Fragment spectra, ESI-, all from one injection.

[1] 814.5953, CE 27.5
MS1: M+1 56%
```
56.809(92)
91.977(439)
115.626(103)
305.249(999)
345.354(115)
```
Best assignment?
A weak lead: PC O-36:3, C44H84NO7P, [M+HCOO]-. Estimated probability 0.67. Retention time: 11.0 min.
Assigned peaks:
  m/z 345.354 C25H45-
  m/z 305.249 C20H33O2-

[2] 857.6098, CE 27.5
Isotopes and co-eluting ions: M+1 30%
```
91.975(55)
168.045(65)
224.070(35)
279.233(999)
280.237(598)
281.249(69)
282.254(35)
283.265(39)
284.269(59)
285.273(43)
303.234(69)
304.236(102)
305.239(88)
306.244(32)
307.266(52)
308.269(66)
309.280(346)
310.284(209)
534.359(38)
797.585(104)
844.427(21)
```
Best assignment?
Likely the lipid PC 38:3 (C46H86NO8P, [M+HCOO]-). What was isolated is the M+1 isotope of that ion. Estimated probability 0.85. Retention time: 11.2 min.

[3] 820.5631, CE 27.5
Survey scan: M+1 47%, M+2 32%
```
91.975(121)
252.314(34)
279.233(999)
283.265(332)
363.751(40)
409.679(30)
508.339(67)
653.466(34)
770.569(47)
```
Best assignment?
A weak lead: PC 36:2, C44H84NO8P, [M+Cl]-. Estimated probability 0.67. Retention time: 11.3 min.
Assigned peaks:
  m/z 283.265 C18H35O2-
  m/z 279.233 C18H31O2-

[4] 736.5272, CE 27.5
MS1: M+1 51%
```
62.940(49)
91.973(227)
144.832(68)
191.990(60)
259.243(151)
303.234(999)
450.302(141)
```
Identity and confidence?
Ion formula probably C42H75NO7P-. Retention time: 11.3 min.
Assigned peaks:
  m/z 450.302 C22H45NO6P-
  m/z 303.234 C20H31O2-
  m/z 259.243 C19H31-

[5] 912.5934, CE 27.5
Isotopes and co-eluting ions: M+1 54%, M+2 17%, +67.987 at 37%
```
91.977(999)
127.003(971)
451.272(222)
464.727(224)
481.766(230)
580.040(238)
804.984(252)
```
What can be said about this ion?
Ion formula probably C47H88NNaO12P-. This ion alone may not settle the call. Estimated probability 0.76. Retention time: 11.4 min.
Assigned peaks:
  m/z 127.003 C3H4NaO4-

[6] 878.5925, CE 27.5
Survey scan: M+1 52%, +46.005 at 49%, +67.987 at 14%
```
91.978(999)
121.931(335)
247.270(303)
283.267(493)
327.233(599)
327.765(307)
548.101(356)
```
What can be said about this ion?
Ion formula probably C49H85NO10P-. Some main peaks are unassigned, so the spectrum may be mixed. Retention time: 11.4 min.

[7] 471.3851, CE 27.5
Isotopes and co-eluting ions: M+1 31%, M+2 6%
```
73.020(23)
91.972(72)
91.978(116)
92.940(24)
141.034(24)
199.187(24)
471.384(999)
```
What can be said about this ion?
Ion formula probably C31H51O3-. This scan alone may not settle the call. Retention time: 11.7 min.

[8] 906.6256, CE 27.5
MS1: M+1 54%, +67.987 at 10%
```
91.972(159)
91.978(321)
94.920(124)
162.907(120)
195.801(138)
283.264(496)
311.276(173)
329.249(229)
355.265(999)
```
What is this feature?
A weak lead: PC 42:6, C50H88NO8P, [M+HCOO]-. Estimated probability 0.65. Retention time: 11.7 min.
Assigned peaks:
  m/z 329.249 C22H33O2-
  m/z 311.276 C23H35-
  m/z 283.264 C18H35O2-

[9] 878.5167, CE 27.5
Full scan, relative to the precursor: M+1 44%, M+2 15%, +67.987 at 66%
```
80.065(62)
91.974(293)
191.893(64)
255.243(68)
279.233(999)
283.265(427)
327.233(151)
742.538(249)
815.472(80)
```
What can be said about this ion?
Ion formula probably C45H78NNaO12P-. This ion alone may not settle the call. Estimated probability 0.67. Retention time: 11.8 min.
Assigned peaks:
  m/z 283.265 C18H35O2-

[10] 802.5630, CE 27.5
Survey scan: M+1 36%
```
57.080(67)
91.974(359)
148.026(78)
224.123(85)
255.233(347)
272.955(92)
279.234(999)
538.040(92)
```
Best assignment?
A weak lead: PC 34:2, C42H80NO8P, [M+HCOO]-. Estimated probability 0.51. Retention time: 11.8 min.
Assigned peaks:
  m/z 279.234 C18H31O2-
  m/z 255.233 C16H31O2-
  m/z 148.026 C4H6NO5-

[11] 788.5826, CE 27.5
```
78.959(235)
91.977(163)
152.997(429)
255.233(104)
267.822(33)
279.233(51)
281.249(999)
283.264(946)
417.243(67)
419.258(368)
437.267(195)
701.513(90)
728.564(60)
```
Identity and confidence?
Likely formula C43H84NO9P ([M-H]-, ion C43H83NO9P-). Likely class: Glycerophospholipids. Estimated probability 0.80. The spectrum may be mixed. Retention time: 11.8 min.
Assigned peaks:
  m/z 728.564 C41H79NO7P- loss of C2H4O2
  m/z 701.513 C39H74O8P- loss of C4H9NO
  m/z 437.267 C21H42O7P-
  m/z 283.264 C18H35O2-
  m/z 281.249 C18H33O2-
  m/z 279.233 C18H31O2-
  m/z 255.233 C16H31O2-
  m/z 152.997 C3H6O5P-
  m/z 78.959 O3P-

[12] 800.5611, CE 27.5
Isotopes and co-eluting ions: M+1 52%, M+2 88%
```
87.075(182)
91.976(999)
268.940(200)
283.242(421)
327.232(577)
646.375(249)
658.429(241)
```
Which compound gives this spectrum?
Ion formula probably C47H79NO7P-. This scan alone may not settle the call. Retention time: 11.9 min.

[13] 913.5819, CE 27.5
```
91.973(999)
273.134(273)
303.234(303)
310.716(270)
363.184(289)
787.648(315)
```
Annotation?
Composition C49H86O13P-; not identified further. This scan alone may not settle the call. Some main peaks are unassigned, so the spectrum may be mixed. Retention time: 11.9 min.

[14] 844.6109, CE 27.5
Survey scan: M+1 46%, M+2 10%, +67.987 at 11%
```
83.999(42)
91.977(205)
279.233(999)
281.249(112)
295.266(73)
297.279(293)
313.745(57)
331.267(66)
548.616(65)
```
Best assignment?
Ion formula probably C46H87NO10P-. Estimated probability 0.66. Retention time: 11.9 min.
Assigned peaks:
  m/z 548.616 C38H78N-
  m/z 331.267 C22H35O2-
  m/z 297.279 C19H37O2-
  m/z 295.266 C19H35O2-
  m/z 281.249 C18H33O2-
  m/z 279.233 C18H31O2-

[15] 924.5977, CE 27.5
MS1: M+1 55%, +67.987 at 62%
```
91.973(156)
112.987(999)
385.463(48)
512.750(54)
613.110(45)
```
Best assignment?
Ion formula probably C48H88NNaO12P-. This ion alone may not settle the call. Estimated probability 0.60. Retention time: 12.1 min.
Assigned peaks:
  m/z 112.987 C2H2NaO4-

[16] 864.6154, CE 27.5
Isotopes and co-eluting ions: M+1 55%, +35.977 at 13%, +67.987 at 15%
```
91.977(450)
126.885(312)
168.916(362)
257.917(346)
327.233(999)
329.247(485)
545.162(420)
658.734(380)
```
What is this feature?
A weak lead: PC O-40:6, C48H86NO7P, [M+HCOO]-. Some main peaks are unassigned, so the spectrum may be mixed. Retention time: 12.2 min.

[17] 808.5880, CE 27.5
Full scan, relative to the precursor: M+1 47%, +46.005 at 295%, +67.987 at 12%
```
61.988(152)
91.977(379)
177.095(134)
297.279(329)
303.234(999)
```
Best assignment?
Ion formula probably C46H83NO8P-. Likely class: Glycerophospholipids. Estimated probability 0.83. Retention time: 12.2 min.
Assigned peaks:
  m/z 303.234 C20H31O2-
  m/z 297.279 C19H37O2-

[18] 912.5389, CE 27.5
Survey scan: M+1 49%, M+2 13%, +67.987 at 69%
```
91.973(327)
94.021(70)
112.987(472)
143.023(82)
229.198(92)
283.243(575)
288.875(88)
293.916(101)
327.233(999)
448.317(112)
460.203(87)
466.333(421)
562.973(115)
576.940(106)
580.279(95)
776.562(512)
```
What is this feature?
Likely the lipid PC 42:11;O (C50H78NO9P, [M+HCOO]-). Estimated probability 0.86. Retention time: 12.3 min.
Assigned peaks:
  m/z 283.243 C21H31-
  m/z 229.198 C17H25-

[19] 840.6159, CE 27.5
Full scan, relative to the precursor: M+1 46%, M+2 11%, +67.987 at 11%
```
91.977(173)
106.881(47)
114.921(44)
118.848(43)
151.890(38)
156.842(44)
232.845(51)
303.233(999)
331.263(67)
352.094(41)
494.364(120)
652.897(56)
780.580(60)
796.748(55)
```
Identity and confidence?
Likely formula C46H86NO7P ([M+HCOO]-, ion C47H87NO9P-). This scan alone may not settle the call. Estimated probability 0.92. Retention time: 12.3 min.
Assigned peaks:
  m/z 494.364 C25H53NO6P-
  m/z 331.263 C22H35O2-
  m/z 303.233 C20H31O2-

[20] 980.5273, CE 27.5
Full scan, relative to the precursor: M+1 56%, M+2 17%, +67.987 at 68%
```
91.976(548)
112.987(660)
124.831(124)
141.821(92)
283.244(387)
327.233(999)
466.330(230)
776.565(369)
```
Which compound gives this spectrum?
Ion formula probably C52H80NNaO13P-. This ion alone may not settle the call. Estimated probability 0.73. Retention time: 12.3 min.
Assigned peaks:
  m/z 283.244 C21H31-
  m/z 112.987 C2H2NaO4-

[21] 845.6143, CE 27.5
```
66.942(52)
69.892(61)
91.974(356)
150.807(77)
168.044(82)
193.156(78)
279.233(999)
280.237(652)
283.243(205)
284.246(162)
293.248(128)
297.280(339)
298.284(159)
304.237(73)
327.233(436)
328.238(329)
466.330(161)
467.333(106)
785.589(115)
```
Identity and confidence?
Ion formula probably C46H87NO10P-. The spectrum may be mixed. Retention time: 12.3 min.

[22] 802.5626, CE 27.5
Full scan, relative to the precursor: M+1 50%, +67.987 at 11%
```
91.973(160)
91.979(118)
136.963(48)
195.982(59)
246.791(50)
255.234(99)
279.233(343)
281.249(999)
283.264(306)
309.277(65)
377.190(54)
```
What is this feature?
Likely formula C42H80NO8P ([M+HCOO]-, ion C43H81NO10P-). Likely class: Glycerophospholipids. Estimated probability 0.78. Retention time: 12.4 min.
Assigned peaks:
  m/z 283.264 C18H35O2-
  m/z 281.249 C18H33O2-
  m/z 279.233 C18H31O2-
  m/z 255.234 C16H31O2-

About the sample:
Source: Mus musculus
Instrument: Thermo Q Exactive Orbitrap
Study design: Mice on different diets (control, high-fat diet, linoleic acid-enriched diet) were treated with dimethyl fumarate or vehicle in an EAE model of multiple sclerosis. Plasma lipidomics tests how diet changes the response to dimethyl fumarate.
Medium: control diet
Treatment: dimethyl fumarate
Material: blood plasma
Sample metadata: diet: ctrl; sample source: Plasma
Dataset: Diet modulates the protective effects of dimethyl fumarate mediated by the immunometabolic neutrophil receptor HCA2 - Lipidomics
